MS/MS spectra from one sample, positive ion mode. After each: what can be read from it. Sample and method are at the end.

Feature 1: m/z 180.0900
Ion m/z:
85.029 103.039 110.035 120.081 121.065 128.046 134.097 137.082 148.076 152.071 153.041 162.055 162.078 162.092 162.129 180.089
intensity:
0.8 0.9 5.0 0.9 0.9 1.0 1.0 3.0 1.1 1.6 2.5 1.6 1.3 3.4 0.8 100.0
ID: Low-mass fragments fit 162.078 C7H8N5+, 152.071 C8H10NO2+, 137.082 C6H9N4+, 134.097 C9H12N+, 121.065 C8H9O+, 120.081 C8H10N+, 110.035 C4H4N3O+. It comes off at 1.0 min.

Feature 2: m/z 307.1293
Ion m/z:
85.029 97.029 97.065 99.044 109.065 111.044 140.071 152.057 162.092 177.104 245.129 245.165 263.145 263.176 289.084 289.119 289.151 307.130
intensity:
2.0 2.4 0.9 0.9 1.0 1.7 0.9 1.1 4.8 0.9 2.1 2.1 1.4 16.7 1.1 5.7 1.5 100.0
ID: Ion formula probably C15H19N2O5+. This scan alone may not settle the call. It comes off at 1.1 min.

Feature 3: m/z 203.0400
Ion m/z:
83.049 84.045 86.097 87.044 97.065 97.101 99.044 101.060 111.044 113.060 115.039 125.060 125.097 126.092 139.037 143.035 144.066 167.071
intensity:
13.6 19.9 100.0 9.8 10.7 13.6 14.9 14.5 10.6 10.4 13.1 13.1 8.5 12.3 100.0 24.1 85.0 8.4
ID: Unassigned. It comes off at 1.0 min.

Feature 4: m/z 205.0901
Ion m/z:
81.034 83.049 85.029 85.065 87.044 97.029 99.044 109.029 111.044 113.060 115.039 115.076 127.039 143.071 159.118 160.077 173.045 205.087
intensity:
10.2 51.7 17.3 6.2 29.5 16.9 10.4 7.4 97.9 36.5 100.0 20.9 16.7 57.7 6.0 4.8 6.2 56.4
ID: Tentative formulas, best first: C9H17O3S+ (89% of fragment height). Assuming C9H17O3S+: fragments: 143.071 C7H11O3+, 127.039 C6H7O3+, 115.076 C6H11O2+, 115.039 C5H7O3+, 113.060 C6H9O2+, 111.044 C6H7O2+, 109.029 C6H5O2+, 99.044 C5H7O2+, 97.029 C5H5O2+, 87.044 C4H7O2+, 85.065 C5H9O+, 85.029 C4H5O2+, 83.049 C5H7O+, 81.034 C5H5O+. It comes off at 1.1 min.

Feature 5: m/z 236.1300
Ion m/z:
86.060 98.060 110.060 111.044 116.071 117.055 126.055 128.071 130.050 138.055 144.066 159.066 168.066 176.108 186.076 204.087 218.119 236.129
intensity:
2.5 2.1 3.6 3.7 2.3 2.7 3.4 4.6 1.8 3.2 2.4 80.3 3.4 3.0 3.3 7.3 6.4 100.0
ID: Ion formula probably C13H18NO3+. It comes off at 1.1 min.

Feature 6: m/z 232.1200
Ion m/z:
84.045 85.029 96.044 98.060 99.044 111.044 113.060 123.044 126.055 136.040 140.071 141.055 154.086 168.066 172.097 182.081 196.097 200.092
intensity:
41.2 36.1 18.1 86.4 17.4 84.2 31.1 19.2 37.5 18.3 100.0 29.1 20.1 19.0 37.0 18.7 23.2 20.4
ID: Low-mass fragments fit 172.097 C8H14NO3+, 154.086 C8H12NO2+, 141.055 C7H9O3+, 140.071 C7H10NO2+, 126.055 C6H8NO2+, 113.060 C6H9O2+, 111.044 C6H7O2+, 99.044 C5H7O2+, 98.060 C5H8NO+, 96.044 C5H6NO+, 85.029 C4H5O2+, 84.045 C4H6NO+. It comes off at 1.0 min.

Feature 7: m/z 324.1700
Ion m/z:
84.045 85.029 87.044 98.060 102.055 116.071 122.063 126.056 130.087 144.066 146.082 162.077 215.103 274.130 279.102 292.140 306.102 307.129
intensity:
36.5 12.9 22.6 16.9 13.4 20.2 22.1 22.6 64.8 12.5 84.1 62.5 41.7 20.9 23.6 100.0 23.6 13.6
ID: Low-mass fragments fit 162.077 C6H12NO4+, 146.082 C6H12NO3+, 144.066 C6H10NO3+, 130.087 C6H12NO2+, 126.056 C6H8NO2+, 116.071 C5H10NO2+, 102.055 C4H8NO2+, 98.060 C5H8NO+, 87.044 C4H7O2+, 85.029 C4H5O2+, 84.045 C4H6NO+. It comes off at 1.1 min.

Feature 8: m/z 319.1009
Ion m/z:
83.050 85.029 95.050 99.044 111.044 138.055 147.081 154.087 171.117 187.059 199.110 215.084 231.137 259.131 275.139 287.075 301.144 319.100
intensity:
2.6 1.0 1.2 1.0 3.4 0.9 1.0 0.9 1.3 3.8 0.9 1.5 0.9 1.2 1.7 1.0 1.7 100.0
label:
[C5H7O+] [C4H5O2+] [C6H7O+] [C5H7O2+] [C6H7O2+] - [C10H11O+] - - [C6H12NaO5+] - - - - - [C10H16NaO8+ (loss of CH4O)] - [C11H20NaO9+ precursor]
ID: Likely formula C11H20O9 ([M+Na]+, ion C11H20NaO9+). This scan alone may not settle the call. It comes off at 1.1 min.

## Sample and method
Source given for the study: environmental samples
Acquired on: Q Exactive
Study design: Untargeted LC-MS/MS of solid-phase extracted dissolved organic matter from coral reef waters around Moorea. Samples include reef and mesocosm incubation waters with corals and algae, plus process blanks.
Setting: coral reef, Moorea
Material: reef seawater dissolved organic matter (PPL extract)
Extract: solid-phase extraction (PPL)
Project: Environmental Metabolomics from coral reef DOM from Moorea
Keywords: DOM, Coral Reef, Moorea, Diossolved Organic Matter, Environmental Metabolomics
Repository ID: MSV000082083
